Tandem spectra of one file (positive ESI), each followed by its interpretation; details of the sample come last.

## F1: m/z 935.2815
289.0699: 999 [C15H13O6+]
177.0544: 986 [C10H9O3+]
323.1116: 762 [C16H19O7+]
271.0599: 579 [C15H11O5+]
121.0286: 528 [C7H5O2+]
293.1003: 220 [C15H17O6+]
290.0738: 180
178.0577: 168
147.0442: 130 [C9H7O2+]
324.1158: 120
243.1003: 117 [C15H15O3+]
433.1125: 110 [C21H21O10+]
287.0899: 96 [C16H15O5+]
272.0625: 92
381.0934: 75
305.0994: 57
313.0716: 57 [C17H13O6+]
755.2173: 51 [C37H39O17+]
145.0288: 49 [C9H5O2+]
917.2704: 47 [C43H49O22+ (loss of H2O)]
148.0484: 44
122.0315: 43
288.0911: 42
415.0983: 42 [C28H15O4+]
169.0456: 41
207.0677: 40
291.0742: 38
303.0842: 38
ID: Likely formula C43H50O23 ([M+H]+, ion C43H51O23+). Retention time: 5.2 min.
Candidates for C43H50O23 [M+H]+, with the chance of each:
  COc1cc(C=CC(=O)OC2C(C)OC(OCC3OC(OC4=C(c5ccc(O)c(O)c5)OC5=CC(O)C=C(OC6OC(CO)C(O)C(O)C6O)C5=C4)C(O)C(O)C3O)C(O)C2O)ccc1O (in silico) (0.16)
  not listed (0.84)

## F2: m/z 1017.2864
401.0855: 999 [C20H17O9+]
293.1023: 694 [C15H17O6+]
271.0590: 522 [C15H11O5+]
147.0435: 500 [C9H7O2+]
383.0767: 270 [C20H15O8+]
402.0861: 269
272.0660: 162 [C15H12O5+•]
563.1383: 143 [C26H27O14+]
294.1058: 114
545.1307: 109
231.0962: 92
148.0476: 89
287.0553: 86 [C15H11O6+]
384.0796: 78
121.0253: 73
564.1355: 70
371.0746: 66 [C19H15O8+]
403.0925: 60
295.1151: 58
108.0562: 46
119.0495: 46 [C8H7O+]
433.1120: 44 [C21H21O10+]
257.0800: 44 [C15H13O4+]
165.0572: 43
173.1309: 43
169.0483: 41 [C8H9O4+]
355.0755: 38
233.0408: 36
ID: Ion formula probably C47H53O25+. Retention time: 5.2 min.

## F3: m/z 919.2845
147.0435: 999 [C9H7O2+]
293.1018: 859 [C15H17O6+]
271.0587: 813 [C15H11O5+]
301.0695: 317 [C16H13O6+]
121.0291: 239 [C7H5O2+]
148.0472: 181
294.1021: 175 [C22H14O+•]
287.0536: 156 [C15H11O6+]
302.0730: 148
455.1503: 145 [C28H23O6+]
755.2089: 140
272.0653: 127
129.0567: 95
151.0382: 93 [C8H7O3+]
433.1116: 89 [C21H21O10+]
285.0755: 84 [C16H13O5+]
303.0819: 84
201.0881: 83
261.0732: 83
917.2729: 75
315.0824: 74
463.1272: 70 [C15H27O16+]
465.1154: 70 [C25H21O9+]
756.2203: 70
283.0539: 67
213.0917: 65 [C14H13O2+]
231.0994: 65
187.0760: 64 [C12H11O2+]
ID: Likely formula C43H50O22 ([M+H]+, ion C43H51O22+). Retention time: 5.2 min.

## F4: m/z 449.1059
287.0544: 999 [C15H11O6+]
147.0434: 159 [C9H7O2+]
289.0776: 132
396.3156: 131
271.0585: 129 [C15H11O5+]
148.0965: 121
151.0461: 119
120.0844: 114
149.0296: 106
339.7179: 100
208.1136: 97
277.1858: 97
283.0636: 93
265.1352: 91
84.0452: 89
281.1491: 89
392.0915: 89
288.0538: 87
214.0645: 85
129.1025: 83
132.0905: 81
189.0492: 81
208.1911: 81
272.0579: 81
409.7311: 81
206.1220: 79
139.1288: 78
329.1443: 78
ID: The ion is C21H21O11+. This scan alone may not settle the call. Retention time: 5.2 min.

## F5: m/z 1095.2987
271.0594: 999 [C15H11O5+]
293.1007: 939 [C15H17O6+]
147.0439: 590 [C9H7O2+]
725.2073: 280 [C36H37O16+]
272.0628: 220
433.1129: 188 [C21H21O10+]
294.1028: 160
431.0750: 136 [C24H15O8+]
726.2099: 135
213.0894: 125
163.0404: 108
121.0285: 106 [C7H5O2+]
231.0975: 97
119.0510: 96
287.0517: 78
607.1454: 75 [C31H27O13+]
169.0490: 74 [C8H9O4+]
269.0404: 73
148.0511: 70
623.1400: 70 [C31H27O14+]
727.2032: 70
245.1185: 67 [C15H17O3+]
257.0778: 66
270.0511: 64
434.1183: 62
608.1458: 62
275.0896: 61 [C15H15O5+]
187.0714: 58
ID: Likely formula C52H55O26 ([M]+, ion C52H55O26+). This scan alone may not settle the call. Retention time: 5.2 min.

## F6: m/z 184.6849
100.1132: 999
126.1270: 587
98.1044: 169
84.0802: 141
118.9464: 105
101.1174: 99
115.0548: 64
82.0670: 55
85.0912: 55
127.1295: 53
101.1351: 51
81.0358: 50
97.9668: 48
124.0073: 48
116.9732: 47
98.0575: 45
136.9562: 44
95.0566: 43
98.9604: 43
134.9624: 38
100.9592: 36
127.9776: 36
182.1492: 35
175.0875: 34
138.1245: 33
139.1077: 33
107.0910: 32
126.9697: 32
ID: Formula: undetermined. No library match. Retention time: 5.3 min.

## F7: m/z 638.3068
222.1115: 999 [C12H16NO3+]
293.1849: 715 [C16H25N2O3+]
474.2588: 625 [C25H36N3O6+]
456.2472: 607 [C25H34N3O5+]
638.3052: 286 [C34H44N3O9+ (precursor)]
475.2622: 236
457.2426: 230 [C23H37O9+]
223.1149: 178
294.1884: 151
458.2396: 93 [C22H36NO9+]
236.1287: 71 [C13H18NO3+]
221.1283: 43 [C12H17N2O2+]
123.0438: 42 [C7H7O2+]
476.2659: 40
136.0810: 38
166.0634: 33
310.2140: 31
112.1136: 30
165.0513: 30
86.1000: 29
541.1157: 29
96.0790: 28
120.0807: 27
221.9585: 25
224.1173: 25
207.1211: 24
253.1641: 23
147.0423: 23
ID: Likely formula C34H43N3O9 ([M+H]+, ion C34H44N3O9+). Likely class: Phenols. Retention time: 5.4 min.
Candidates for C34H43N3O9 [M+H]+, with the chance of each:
  O=C(CCc1ccc(O)c(O)c1)NCCCCN(CCCNC(=O)CCc1ccc(O)c(O)c1)C(=O)CCc1ccc(O)c(O)c1 (0.55)
  O=C(CCc1ccc(O)c(O)c1)NCCCNCCCCN(C(=O)CCc1ccc(O)c(O)c1)C(=O)CCc1ccc(O)c(O)c1 (in silico) (0.03)
  not listed (0.42)

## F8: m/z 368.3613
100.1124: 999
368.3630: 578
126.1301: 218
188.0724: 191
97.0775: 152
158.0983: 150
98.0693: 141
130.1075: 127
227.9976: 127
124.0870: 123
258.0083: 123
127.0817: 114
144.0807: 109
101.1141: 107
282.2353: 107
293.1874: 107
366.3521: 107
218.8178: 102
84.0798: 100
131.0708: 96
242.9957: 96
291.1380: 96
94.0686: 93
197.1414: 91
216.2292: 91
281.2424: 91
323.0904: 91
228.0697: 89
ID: Ion formula probably C22H46N3O+. This scan alone may not settle the call. Retention time: 5.4 min.

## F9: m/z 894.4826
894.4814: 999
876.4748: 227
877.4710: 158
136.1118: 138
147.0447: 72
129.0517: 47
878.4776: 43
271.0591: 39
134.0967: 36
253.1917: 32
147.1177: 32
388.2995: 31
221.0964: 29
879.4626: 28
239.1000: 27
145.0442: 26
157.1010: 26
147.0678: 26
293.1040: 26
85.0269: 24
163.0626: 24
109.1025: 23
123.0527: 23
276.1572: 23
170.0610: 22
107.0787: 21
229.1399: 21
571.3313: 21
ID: Losses from the precursor: H2O to 876.4748. Fragments with one fitting formula: 157.1010 C12H13+, 147.1177 C11H15+, 136.1118 C9H14N+, 134.0967 C9H12N+. Formula: undetermined. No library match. Retention time: 5.5 min.

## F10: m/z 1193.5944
869.4888: 999 [C45H73O16+]
415.3202: 936 [C27H43O3+]
870.4854: 836 [C41H74O19+•]
397.3086: 635 [C27H41O2+]
129.0533: 500
577.3684: 404
416.3195: 314
293.1198: 266
871.5073: 251
231.1828: 249
147.0658: 244 [C6H11O4+]
398.3075: 218
723.4366: 216 [C32H67O17+]
1037.4272: 213
379.2983: 208 [C27H39O+]
271.2057: 201 [C19H27O+]
239.0921: 188 [C12H15O5+]
255.0797: 188 [C19H11O+]
325.1027: 186
163.0575: 181
213.1670: 176
240.1003: 171 [C12H16O5+•]
85.0293: 163 [C4H5O2+]
430.3040: 163
578.3716: 163
380.2971: 156
167.0827: 151
1169.5613: 151
ID: Likely formula C57H94O27 ([M+H-H2O]+, ion C57H93O26+). Likely class: Steroids and steroid derivatives. Retention time: 5.5 min.
Candidates, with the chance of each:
  CC(CCC1(O)OC2CC3C4CC=C5CC(OC6OC(CO)C(OC7OC(C)C(O)C(O)C7O)C(O)C6OC6OC(C)C(O)C(O)C6O)CCC5(C)C4CCC3(C)C2C1C)COC1OC(COC2OC(CO)C(O)C(O)C2O)C(O)C(O)C1O as [M+H-H2O]+ (0.06)
  CC(CCC1(O)OC2CC3C4CC=C5CC(OC6OC(CO)C(OC7OC(CO)C(O)C(OC8OC(C)C(O)C(O)C8O)C7O)C(O)C6OC6OC(C)C(O)C(O)C6O)CCC5(C)C4CCC3(C)C2C1C)COC1OC(CO)C(O)C(O)C1O as [M+H-H2O]+ (0.06)
  CC1=C(CCC(C)COC2OC(CO)C(O)C(O)C2O)OC2CC3C4CC=C5CC(OC6OC(CO)C(O)C(OC7OC(C)C(OC8OC(CO)C(O)C(O)C8O)C(O)C7O)C6OC6OC(C)C(O)C(O)C6O)CCC5(C)C4CCC3(C)C12 as [M+H]+ (0.05)
  CC1=C(CCC(C)COC2OC(COC3OC(CO)C(O)C(O)C3O)C(O)C(O)C2O)OC2CC3C4CC=C5CC(OC6OC(CO)C(OC7OC(C)C(O)C(O)C7O)C(O)C6OC6OC(C)C(O)C(O)C6O)CCC5(C)C4CCC3(C)C12 as [M+H]+ (0.04)
  not listed (0.79)

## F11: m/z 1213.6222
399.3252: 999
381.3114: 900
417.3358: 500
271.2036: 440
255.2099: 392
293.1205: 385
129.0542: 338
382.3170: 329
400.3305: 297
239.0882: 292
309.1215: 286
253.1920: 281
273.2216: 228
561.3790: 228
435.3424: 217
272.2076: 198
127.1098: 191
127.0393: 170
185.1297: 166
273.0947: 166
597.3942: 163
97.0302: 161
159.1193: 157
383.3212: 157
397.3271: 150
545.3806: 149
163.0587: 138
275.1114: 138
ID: Ion formula probably C57H97O27+. This scan alone may not settle the call. Retention time: 5.5 min.

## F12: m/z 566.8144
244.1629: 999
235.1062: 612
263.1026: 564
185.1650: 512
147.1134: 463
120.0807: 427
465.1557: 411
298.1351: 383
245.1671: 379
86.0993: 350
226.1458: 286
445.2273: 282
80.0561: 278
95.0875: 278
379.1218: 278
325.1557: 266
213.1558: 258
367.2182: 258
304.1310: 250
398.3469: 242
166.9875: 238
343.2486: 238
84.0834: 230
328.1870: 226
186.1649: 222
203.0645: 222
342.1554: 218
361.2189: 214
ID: Fragments with one fitting formula: 120.0807 C8H10N+. Possible markers: 120.0807 (phenylalanine immonium). Formula: undetermined. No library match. Retention time: 5.6 min.

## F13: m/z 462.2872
133.0314: 999 [C5H9O2S+]
150.0588: 803 [C5H12NO2S+]
104.0517: 198 [C4H10NS+]
151.0621: 185
188.0704: 180 [C11H10NO2+]
127.0778: 174
107.0833: 160
102.0578: 151
233.1631: 145
277.2177: 145
153.0885: 142
169.1554: 142
137.1470: 140
86.1009: 131
142.0758: 127
97.0990: 120
123.1232: 118
135.0302: 118
119.0887: 111 [C6H15S+]
140.9735: 111
370.3340: 111
151.1142: 107
126.0951: 105
106.0340: 102
143.0961: 100
393.2851: 100 [C23H39NO4+•]
106.0503: 98 [C3H8NO3+]
420.2986: 98
ID: Ion formula probably C23H44NO6S+. This scan alone may not settle the call. Retention time: 5.6 min.

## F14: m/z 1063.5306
253.1936: 999 [C19H25+]
415.3188: 618 [C27H43O3+]
271.2046: 607 [C19H27O+]
145.0492: 397 [C6H9O4+]
163.0600: 369 [C6H11O5+]
1063.5271: 346 [C51H83O23+ (precursor)]
397.3073: 260 [C27H41O2+]
254.1958: 231
325.1111: 188 [C12H21O10+]
577.3732: 188
739.4224: 162 [C39H63O13+]
127.0383: 161 [C6H7O3+]
167.1048: 150
416.3221: 136
272.2059: 131
283.2420: 107 [C21H31+]
398.3128: 101
901.4778: 100 [C45H73O18+]
379.2952: 93
740.4294: 90
255.2058: 85
595.3098: 81 [C31H47O11+]
383.3307: 77 [C27H43O+]
97.0293: 74 [C5H5O2+]
159.1211: 72
157.1114: 70
147.1164: 69 [C11H15+]
559.3546: 68
ID: [M+H-H2O]+ of C51H84O24; a weak lead is CC(CCC1(O)OC2CC3C4CC=C5CC(OC6OC(CO)C(OC7OC(CO)C(O)C(O)C7OC7OC(CO)C(O)C(O)C7O)C(O)C6O)CCC5(C)C4CCC3(C)C2C1C)COC1OC(CO)C(O)C(O)C1O or something close to it. Likely class: Steroids and steroid derivatives. Retention time: 5.6 min.

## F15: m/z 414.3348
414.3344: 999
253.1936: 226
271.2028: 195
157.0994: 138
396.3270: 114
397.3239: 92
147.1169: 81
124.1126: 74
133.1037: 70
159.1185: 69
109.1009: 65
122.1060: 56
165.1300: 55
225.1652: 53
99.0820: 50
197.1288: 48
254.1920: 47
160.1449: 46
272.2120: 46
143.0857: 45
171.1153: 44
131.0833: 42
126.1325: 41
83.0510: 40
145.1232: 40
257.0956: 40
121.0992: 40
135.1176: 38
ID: The ion is C27H44NO2+. This scan alone may not settle the call. Retention time: 5.7 min.

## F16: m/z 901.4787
253.1945: 999 [C19H25+]
577.3727: 666 [C33H53O8+]
287.0538: 596 [C15H11O6+]
293.1008: 548 [C15H17O6+]
147.0429: 454 [C9H7O2+]
271.2039: 405 [C19H27O+]
397.3090: 399 [C27H41O2+]
578.3717: 316
739.4209: 316 [C39H63O13+]
898.5139: 281
145.0497: 271 [C6H9O4+]
254.1983: 250
415.3171: 220
213.1628: 212 [C16H21+]
379.3037: 211 [C20H43O6+]
901.4820: 197 [C45H73O18+ (precursor)]
163.0582: 172
127.0387: 163 [C6H7O3+]
283.2385: 157
151.1096: 154
899.5205: 143
255.2119: 135 [C19H27+]
413.0811: 133
311.0529: 127 [C17H11O6+]
398.3101: 125
85.0308: 121
433.2607: 115 [C25H37O6+]
740.4285: 108
ID: Ion formula probably C45H73O18+. Retention time: 5.7 min.

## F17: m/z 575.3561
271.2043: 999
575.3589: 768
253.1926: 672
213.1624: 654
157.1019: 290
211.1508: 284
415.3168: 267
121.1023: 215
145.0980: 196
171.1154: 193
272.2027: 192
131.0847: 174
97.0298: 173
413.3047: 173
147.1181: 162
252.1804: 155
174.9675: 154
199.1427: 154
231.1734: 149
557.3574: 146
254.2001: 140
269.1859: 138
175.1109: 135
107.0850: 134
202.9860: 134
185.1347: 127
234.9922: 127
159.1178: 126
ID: Ion formula probably C33H51O8+. This scan alone may not settle the call. Retention time: 5.9 min.

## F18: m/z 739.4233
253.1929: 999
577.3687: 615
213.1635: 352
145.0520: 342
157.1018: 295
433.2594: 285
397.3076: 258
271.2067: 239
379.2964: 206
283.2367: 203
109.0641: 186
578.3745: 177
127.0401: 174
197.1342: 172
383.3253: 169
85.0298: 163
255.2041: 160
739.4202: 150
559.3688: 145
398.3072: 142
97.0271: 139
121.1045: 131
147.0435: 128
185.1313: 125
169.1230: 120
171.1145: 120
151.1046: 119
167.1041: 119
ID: Ion formula probably C39H63O13+. This scan alone may not settle the call. Retention time: 5.9 min.

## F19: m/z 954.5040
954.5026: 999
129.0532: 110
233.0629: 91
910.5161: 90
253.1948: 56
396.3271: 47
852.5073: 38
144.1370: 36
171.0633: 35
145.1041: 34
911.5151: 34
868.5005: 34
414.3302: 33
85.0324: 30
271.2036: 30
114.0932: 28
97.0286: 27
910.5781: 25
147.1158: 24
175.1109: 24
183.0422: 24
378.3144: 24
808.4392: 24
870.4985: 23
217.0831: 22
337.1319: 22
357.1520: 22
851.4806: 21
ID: The ion is C48H76NO18+. This scan alone may not settle the call. Retention time: 5.9 min.

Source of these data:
Sample origin: Solanum tuberosum
Mass spectrometer: maXis Impact
Method: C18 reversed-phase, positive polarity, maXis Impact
Strain: All Red
Material: potato tuber
Treatment: raw (unprocessed)
Flesh color: Red
Title: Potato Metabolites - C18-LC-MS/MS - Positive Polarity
